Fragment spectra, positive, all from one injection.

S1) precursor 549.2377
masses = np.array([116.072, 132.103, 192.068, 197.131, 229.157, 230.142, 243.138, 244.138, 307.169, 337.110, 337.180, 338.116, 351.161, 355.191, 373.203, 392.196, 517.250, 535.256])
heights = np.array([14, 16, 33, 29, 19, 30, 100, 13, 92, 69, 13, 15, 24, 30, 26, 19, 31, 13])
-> Mass differences fit C6H8O6 to 373.203. Small ions: 116.072 C5H10NO2+. Formula: undetermined. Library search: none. Retention 1.5 min.

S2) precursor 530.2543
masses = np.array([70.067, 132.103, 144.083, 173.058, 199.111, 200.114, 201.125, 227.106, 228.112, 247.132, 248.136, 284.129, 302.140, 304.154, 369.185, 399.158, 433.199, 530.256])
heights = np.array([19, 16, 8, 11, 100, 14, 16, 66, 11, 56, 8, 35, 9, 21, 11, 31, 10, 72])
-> Small ions: 70.067 C4H8N+. Often a marker: 70.067 (proline immonium); isomers are possible. Tentative formulas, best first: C24H40N3O8S+ (97% of fragment height). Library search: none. Retention 1.6 min.

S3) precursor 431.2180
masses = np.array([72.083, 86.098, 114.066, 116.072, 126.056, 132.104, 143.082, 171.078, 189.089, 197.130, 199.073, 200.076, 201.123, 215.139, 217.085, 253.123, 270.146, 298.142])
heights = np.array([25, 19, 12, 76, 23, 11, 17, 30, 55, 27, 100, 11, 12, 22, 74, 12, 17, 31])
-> Ion C18H31N4O8+, likely [M+H]+ of C18H30N4O8; structure open. (p = 0.82). Retention 1.2 min.
Peak formulas, by exact mass: 86.098 C5H12N+ | 114.066 C4H8N3O+ | 116.072 C5H10NO2+ | 126.056 C6H8NO2+ | 132.104 C6H14NO2+ | 143.082 C6H11N2O2+ | 171.078 C7H11N2O3+ | 189.089 C7H13N2O4+ | 197.130 C10H17N2O2+ | 199.073 C8H11N2O4+ | 201.123 C9H17N2O3+ | 215.139 C10H19N2O3+ | 270.146 C12H20N3O4+ (loss of C6H11NO4) | 298.142 C13H20N3O5+ (loss of C5H11NO3)

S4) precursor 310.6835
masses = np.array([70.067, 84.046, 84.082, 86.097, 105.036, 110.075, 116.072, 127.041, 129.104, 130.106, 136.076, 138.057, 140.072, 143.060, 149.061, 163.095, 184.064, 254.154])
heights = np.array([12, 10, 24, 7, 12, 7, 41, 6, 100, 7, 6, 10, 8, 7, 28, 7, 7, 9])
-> Small ions: 86.097 C5H12N+, 84.082 C5H10N+, 84.046 C4H6NO+, 70.067 C4H8N+. Often a marker: 84.082 (lysine or pipecolate immonium); isomers are possible. Formula: undetermined. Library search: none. Retention 1.6 min.

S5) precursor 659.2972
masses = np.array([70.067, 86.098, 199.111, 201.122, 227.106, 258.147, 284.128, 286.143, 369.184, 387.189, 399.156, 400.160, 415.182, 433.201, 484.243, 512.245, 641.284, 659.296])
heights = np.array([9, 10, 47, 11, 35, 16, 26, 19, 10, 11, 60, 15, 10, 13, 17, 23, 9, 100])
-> Mass differences fit H2O to 641.284. Small ions: 86.098 C5H12N+. Often a marker: 86.098 (leucine or isoleucine immonium); isomers are possible. Tentative formulas, best first: C37H43N2O9+ (96% of fragment height). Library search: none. Retention 1.4 min.

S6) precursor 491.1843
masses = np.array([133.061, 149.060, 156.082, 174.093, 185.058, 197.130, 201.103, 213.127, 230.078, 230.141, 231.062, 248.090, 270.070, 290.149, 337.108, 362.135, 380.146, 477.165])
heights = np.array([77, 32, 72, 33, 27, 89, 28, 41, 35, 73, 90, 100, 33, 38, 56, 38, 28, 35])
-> Formula: undetermined. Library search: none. Retention 1.1 min.

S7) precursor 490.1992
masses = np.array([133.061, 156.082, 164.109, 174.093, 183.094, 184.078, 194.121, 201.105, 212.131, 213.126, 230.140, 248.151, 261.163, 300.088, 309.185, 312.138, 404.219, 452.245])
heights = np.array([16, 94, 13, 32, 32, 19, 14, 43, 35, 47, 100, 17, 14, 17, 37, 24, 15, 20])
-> Tentative formulas, best first: C24H32N3O6S+ (96% of fragment height). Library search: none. Retention 1.3 min.

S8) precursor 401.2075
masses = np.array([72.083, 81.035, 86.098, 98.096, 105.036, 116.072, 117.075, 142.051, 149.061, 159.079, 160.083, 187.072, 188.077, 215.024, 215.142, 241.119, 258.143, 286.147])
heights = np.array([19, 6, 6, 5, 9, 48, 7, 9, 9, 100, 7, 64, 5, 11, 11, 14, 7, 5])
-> Ion C17H29N4O7+, likely [M+H]+ of C17H28N4O7; structure open. (p = 0.80). Retention 1.4 min.
Peak formulas, by exact mass: 81.035 C5H5O+ | 86.098 C5H12N+ | 98.096 C6H12N+ | 105.036 C7H5O+ | 116.072 C5H10NO2+ | 142.051 C6H8NO3+ | 149.061 C9H9O2+ | 159.079 C6H11N2O3+ | 187.072 C7H11N2O4+ | 241.119 C11H17N2O4+ (loss of C6H12N2O3) | 258.143 C11H20N3O4+ (loss of C6H9NO3)

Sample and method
Source: Homo sapiens
Instrument: maXis
Preparation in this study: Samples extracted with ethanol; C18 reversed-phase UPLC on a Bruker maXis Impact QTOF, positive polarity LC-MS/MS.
Method: C18 RP-UPLC maXis Impact positive mode
Material: feces
Clinical group: healthy late preterm infant
